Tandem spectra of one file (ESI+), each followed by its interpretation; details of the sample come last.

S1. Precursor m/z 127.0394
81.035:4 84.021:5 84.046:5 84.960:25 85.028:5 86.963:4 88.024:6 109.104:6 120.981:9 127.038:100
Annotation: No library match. No formula scored well. Neutral losses: C2H2O to 85.028, CH2O2 to 81.035. Low-mass fragments fit 85.028 C4H5O2+, 81.035 C5H5O+. Observed at 0.6 min.

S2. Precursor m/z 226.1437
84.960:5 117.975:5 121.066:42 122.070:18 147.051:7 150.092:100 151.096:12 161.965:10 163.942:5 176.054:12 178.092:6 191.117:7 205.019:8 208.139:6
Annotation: C12H20NO3+; most likely C12H19NO3 as [M+H]+. No structure assigned. Observed at 0.6 min.
Peak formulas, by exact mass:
- 150.092: C9H12NO+ (loss of C3H8O2)
- 121.066: C8H9O+

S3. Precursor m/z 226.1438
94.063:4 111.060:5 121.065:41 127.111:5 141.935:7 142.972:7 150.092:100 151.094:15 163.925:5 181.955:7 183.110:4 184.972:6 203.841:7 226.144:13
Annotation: C12H20NO3+; most likely C12H19NO3 as [M+H]+. No structure assigned. Observed at 0.6 min.
Peak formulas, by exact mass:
- 226.144: C12H20NO3+ (precursor)
- 150.092: C9H12NO+ (loss of C3H8O2)
- 127.111: C8H15O+ (loss of C4H5NO2)
- 121.065: C8H9O+

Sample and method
Sample origin: Homo sapiens
Acquired on: impact
This injection: material: feces; clinical group: healthy; time: day 18; extract: ethanol-water (9:1); method: C18 reverse phase, ESI positive, Maxis Impact HD
Data set: Malawi Legume Study
Keywords: Stool, metabolomics
